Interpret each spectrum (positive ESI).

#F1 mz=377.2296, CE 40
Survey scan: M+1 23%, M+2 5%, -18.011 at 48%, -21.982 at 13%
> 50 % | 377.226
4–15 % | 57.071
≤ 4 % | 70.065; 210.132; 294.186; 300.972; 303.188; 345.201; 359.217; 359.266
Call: By mass alone: 70.065 C4H8N+, 57.071 C4H9+. Commonly read as 70.065 (proline immonium), though other structures fit. Formula: undetermined. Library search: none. Retention time: 6.6 min.

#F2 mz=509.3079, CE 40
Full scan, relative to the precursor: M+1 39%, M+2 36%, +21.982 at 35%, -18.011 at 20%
> 50 % | 509.310 [precursor]
15–50 % | 111.081 [C7H11O+]
4–15 % | 185.042 [C6H10NaO5+]; 347.255; 447.309 [C25H44NaO5+ loss of CH2O3]
≤ 4 % | 64.978; 81.071 [C6H9+]; 90.977; 300.978; 491.296
Call: C26H46NaO8+; most likely C26H46O8 as [M+Na]+. No structure assigned. A better scan would help confirm this. Retention time: 6.6 min.

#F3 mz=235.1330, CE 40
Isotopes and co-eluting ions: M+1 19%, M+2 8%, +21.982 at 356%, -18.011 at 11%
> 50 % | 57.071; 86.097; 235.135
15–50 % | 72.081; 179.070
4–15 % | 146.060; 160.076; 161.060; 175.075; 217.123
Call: Losses from the precursor: H2O to 217.123, C4H8 to 179.070. By mass alone: 86.097 C5H12N+, 72.081 C4H10N+, 57.071 C4H9+. Commonly read as 86.097 (leucine or isoleucine immonium), though other structures fit. Formula: undetermined. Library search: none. Retention time: 6.6 min.

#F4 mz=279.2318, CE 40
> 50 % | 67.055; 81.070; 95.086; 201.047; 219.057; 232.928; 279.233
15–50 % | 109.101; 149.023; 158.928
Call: Composition C18H31O2+; not identified further. The spectrum may be mixed. Retention time: 6.6 min.

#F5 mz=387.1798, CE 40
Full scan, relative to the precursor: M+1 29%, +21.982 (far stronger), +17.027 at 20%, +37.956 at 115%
> 50 % | 105.070 [C8H9+]
4–15 % | 106.073
Call: Tentatively Cc1ccc(C2OC3COC(c4ccc(C)cc4)OC3C(C(O)CO)O2)cc1 (C22H26O6, [M+H]+). Retention time: 6.6 min.
Ranked candidates for C22H26O6 [M+H]+: Cc1ccc(C2OC3COC(c4ccc(C)cc4)OC3C(C(O)CO)O2)cc1 59%; none of these 41%

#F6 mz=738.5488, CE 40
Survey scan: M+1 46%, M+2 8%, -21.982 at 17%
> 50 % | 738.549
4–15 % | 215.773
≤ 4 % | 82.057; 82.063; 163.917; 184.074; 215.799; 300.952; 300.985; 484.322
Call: Best ion formula, uncertain: C40H77NNaO9+. A better scan would help confirm this. Retention time: 6.6 min.

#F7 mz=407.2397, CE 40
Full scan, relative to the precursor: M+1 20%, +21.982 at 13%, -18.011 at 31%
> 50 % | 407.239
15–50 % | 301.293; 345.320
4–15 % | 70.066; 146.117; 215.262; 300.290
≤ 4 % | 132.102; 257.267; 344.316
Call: By mass alone: 70.066 C4H8N+. Commonly read as 70.066 (proline immonium), though other structures fit. Formula: undetermined. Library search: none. Retention time: 6.6 min.

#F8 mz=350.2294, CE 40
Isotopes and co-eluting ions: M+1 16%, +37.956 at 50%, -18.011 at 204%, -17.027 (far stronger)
> 50 % | 350.233 [precursor]
15–50 % | 81.019 [CH5O4+]; 90.977; 262.142 [C13H21NNaO3+ loss of C5H12O]
4–15 % | 94.027 [C3H5NNaO+]; 206.116 [C10H17NNaO2+]; 215.242; 282.904; 319.192; 332.258
Call: Best ion formula, uncertain: C18H33NNaO4+. Another ion of the same compound would help confirm this. Retention time: 6.6 min.

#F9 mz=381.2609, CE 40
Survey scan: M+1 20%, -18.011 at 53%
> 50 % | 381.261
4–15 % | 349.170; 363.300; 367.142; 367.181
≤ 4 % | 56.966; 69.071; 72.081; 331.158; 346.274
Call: By mass alone: 72.081 C4H10N+, 69.071 C5H9+. Formula: undetermined. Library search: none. Retention time: 6.6 min.

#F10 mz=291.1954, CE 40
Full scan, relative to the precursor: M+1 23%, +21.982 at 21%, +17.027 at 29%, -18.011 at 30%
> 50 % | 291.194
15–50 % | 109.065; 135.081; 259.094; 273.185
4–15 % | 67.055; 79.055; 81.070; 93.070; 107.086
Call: Losses from the precursor: H2O to 273.185. By mass alone: 135.081 C9H11O+, 109.065 C7H9O+, 107.086 C8H11+, 93.070 C7H9+, 81.070 C6H9+, 79.055 C6H7+, 67.055 C5H7+. Formula: undetermined. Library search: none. Retention time: 6.6 min.

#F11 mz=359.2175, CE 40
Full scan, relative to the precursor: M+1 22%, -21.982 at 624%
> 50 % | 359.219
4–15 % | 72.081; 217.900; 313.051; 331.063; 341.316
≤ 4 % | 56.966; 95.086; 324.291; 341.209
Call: Best ion formula, uncertain: C20H32NaO4+. A better scan would help confirm this. Retention time: 6.6 min.

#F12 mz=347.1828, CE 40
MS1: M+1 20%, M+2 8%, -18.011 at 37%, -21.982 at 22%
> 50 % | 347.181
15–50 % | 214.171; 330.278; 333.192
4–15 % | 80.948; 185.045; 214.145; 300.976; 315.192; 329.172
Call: Losses from the precursor: H2O to 329.172. Formula: undetermined. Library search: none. Retention time: 6.6 min.

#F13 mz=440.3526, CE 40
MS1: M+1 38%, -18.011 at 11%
> 50 % | 440.352 [precursor]
4–15 % | 274.179; 422.341 [C29H44NO+ loss of H2O]
≤ 4 % | 81.070 [C6H9+]; 95.086 [C7H11+]; 170.097 [C12H12N+]; 174.128 [C12H16N+]; 256.171 [C17H22NO+]; 286.182 [C18H24NO2+]; 312.269 [C22H34N+]
Call: Best ion formula, uncertain: C29H46NO2+. A better scan would help confirm this. Retention time: 6.6 min.

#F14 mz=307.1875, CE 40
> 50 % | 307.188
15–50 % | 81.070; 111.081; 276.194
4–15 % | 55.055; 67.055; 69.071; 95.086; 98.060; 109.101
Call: By mass alone: 111.081 C7H11O+, 109.101 C8H13+, 98.060 C5H8NO+, 95.086 C7H11+, 81.070 C6H9+, 69.071 C5H9+, 67.055 C5H7+, 55.055 C4H7+. Formula: undetermined. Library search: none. The spectrum may be mixed. Retention time: 6.6 min.

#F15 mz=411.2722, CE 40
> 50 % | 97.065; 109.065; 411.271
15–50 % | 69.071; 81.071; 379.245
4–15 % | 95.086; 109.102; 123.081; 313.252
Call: By mass alone: 123.081 C8H11O+, 109.102 C8H13+, 109.065 C7H9O+, 97.065 C6H9O+, 95.086 C7H11+, 81.071 C6H9+, 69.071 C5H9+. Formula: undetermined. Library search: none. The spectrum may be mixed. Retention time: 6.6 min.

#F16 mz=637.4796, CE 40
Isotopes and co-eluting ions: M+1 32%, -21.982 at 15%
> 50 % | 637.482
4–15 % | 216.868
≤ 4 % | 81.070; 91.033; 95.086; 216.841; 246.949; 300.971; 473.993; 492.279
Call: By mass alone: 95.086 C7H11+, 81.070 C6H9+. Formula: undetermined. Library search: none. Retention time: 6.6 min.

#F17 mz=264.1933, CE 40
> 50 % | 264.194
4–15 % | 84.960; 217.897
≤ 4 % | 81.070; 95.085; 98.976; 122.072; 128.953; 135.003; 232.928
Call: Composition C14H27NNaO2+; not identified further. Another ion of the same compound would help confirm this. The spectrum may be mixed. Retention time: 6.6 min.

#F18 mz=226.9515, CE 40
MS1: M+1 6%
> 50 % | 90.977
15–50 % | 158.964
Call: Likely salt cluster ion: C3HO4F3Na3+. Retention time: 6.6 min.

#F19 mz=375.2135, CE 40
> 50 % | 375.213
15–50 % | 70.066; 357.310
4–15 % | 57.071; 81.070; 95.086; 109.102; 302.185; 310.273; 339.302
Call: By mass alone: 109.102 C8H13+, 95.086 C7H11+, 81.070 C6H9+, 70.066 C4H8N+, 57.071 C4H9+. Commonly read as 70.066 (proline immonium), though other structures fit. Formula: undetermined. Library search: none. The spectrum may be mixed. Retention time: 6.6 min.

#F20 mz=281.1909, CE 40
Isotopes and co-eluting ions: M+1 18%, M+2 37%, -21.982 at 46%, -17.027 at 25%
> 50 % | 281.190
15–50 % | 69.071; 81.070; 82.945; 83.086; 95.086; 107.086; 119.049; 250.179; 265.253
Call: By mass alone: 107.086 C8H11+, 95.086 C7H11+, 83.086 C6H11+, 81.070 C6H9+, 69.071 C5H9+. Formula: undetermined. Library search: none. Retention time: 6.7 min.

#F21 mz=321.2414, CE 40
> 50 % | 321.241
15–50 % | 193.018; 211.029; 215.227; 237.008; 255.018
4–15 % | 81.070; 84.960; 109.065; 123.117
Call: By mass alone: 123.117 C9H15+, 109.065 C7H9O+, 81.070 C6H9+. Formula: undetermined. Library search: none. The spectrum may be mixed. Retention time: 6.7 min.

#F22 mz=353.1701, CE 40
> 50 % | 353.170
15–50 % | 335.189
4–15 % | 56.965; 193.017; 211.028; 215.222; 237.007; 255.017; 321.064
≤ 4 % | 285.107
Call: Formula: undetermined. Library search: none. The spectrum may be mixed. Retention time: 6.7 min.

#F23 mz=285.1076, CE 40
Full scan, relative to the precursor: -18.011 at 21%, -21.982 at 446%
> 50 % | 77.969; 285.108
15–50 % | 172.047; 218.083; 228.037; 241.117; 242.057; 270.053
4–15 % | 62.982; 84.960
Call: Best ion formula, uncertain: C12H17N2O6+. The call may need more than this one scan. Retention time: 6.7 min.

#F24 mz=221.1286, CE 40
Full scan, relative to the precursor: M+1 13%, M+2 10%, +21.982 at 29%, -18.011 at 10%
> 50 % | 221.129 [precursor]
15–50 % | 58.066 [C3H8N+]
4–15 % | 90.977
≤ 4 % | 74.061 [C3H8NO+]; 148.076 [C9H10NO+ loss of C3H7NO]; 160.076 [C10H10NO+ loss of C2H7NO]
Call: Tentatively O=c1cccc2n1CC1CC2CN(CO)C1 (C12H16N2O2, [M+H]+). Retention time: 6.7 min.
Ranked candidates for C12H16N2O2 [M+H]+: O=c1cccc2n1CC1CC2CN(CO)C1 52%; CN1CC2CC(C1)C(O)n1c2cccc1=O 6%; none of these 42%

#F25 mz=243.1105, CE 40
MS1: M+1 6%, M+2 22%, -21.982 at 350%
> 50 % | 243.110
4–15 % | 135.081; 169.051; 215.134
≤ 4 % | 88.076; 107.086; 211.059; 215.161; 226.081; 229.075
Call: Composition C12H16N2NaO2+; not identified further. Another ion of the same compound would help confirm this. Retention time: 6.7 min.

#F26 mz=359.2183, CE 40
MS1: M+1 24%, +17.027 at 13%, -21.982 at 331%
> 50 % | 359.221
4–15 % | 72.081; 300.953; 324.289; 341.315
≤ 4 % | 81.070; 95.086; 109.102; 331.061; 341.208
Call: Best ion formula, uncertain: C20H32NaO4+. A better scan would help confirm this. Retention time: 6.7 min.

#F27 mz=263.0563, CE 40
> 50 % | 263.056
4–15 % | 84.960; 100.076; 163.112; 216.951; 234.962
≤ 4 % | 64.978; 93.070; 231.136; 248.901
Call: By mass alone: 100.076 C5H10NO+, 93.070 C7H9+. Formula: undetermined. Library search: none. Retention time: 6.7 min.

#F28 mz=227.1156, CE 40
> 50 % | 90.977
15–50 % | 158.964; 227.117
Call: Composition C12H16N2NaO+; not identified further. Another ion of the same compound would help confirm this. Much of the strong signal is not assigned to this ion. The spectrum may be mixed. Retention time: 6.7 min.

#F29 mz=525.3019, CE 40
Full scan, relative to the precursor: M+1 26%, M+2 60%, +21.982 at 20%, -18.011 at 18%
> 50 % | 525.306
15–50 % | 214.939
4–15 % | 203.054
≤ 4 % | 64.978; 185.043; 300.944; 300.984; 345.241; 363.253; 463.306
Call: Composition C26H46NaO9+; not identified further. A better scan would help confirm this. Retention time: 6.7 min.

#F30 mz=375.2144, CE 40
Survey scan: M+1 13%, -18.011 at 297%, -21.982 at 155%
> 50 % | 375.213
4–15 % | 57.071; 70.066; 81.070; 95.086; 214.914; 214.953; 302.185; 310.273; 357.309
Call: By mass alone: 95.086 C7H11+, 81.070 C6H9+, 70.066 C4H8N+, 57.071 C4H9+. Commonly read as 70.066 (proline immonium), though other structures fit. Formula: undetermined. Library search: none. Retention time: 6.7 min.

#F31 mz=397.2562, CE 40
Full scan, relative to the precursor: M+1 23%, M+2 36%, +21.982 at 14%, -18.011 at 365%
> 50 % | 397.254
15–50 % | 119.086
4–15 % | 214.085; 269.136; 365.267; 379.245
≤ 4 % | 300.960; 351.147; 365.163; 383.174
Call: By mass alone: 119.086 C9H11+. Formula: undetermined. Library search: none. Retention time: 6.7 min.

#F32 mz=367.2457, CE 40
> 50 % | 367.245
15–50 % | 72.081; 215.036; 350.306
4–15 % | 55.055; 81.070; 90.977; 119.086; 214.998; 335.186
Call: By mass alone: 119.086 C9H11+, 81.070 C6H9+, 72.081 C4H10N+, 55.055 C4H7+. Formula: undetermined. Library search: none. The spectrum may be mixed. Retention time: 6.7 min.

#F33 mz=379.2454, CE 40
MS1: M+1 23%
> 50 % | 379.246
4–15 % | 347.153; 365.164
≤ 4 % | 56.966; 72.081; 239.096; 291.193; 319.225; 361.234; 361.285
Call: Best ion formula, uncertain: C20H36NaO5+. A better scan would help confirm this. Retention time: 6.7 min.

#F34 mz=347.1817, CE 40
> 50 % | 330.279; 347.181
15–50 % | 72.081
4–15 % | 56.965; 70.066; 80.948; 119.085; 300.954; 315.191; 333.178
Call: By mass alone: 119.085 C9H11+, 72.081 C4H10N+, 70.066 C4H8N+. Commonly read as 70.066 (proline immonium), though other structures fit. Formula: undetermined. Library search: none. The spectrum may be mixed. Retention time: 6.7 min.

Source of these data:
Sample origin: Triticum aestivum
Acquired on: Thermo Q Exactive HF-X Orbitrap
This injection: material: grain; extract: 80% methanol; method: positive polarity, C18; strain: Zhengmai 7698; chromatography: Reversed phase; Thermo Hypersil GOLD C18 (100 x 2.1mm, 1.9um); sample source: wheat grains
Title: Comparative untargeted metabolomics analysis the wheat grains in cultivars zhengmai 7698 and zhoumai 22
